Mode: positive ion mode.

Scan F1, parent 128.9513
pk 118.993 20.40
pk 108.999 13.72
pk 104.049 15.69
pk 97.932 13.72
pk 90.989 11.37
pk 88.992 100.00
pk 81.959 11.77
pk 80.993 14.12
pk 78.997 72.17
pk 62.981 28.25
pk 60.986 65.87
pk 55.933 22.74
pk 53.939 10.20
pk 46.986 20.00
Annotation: Reads as inorganic or metal-containing ion. This scan alone may not settle the call. Retention 28.5 min.

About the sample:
Source: Pseudomonas aeruginosa
Mass spectrometer: timsTOF Pro
Extract: methanol
Medium: LB medium
Method: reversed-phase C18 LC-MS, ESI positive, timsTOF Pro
Time: grown to OD600 about 2
Material: bacterial cell pellet
Strain: isolate ESP088
Data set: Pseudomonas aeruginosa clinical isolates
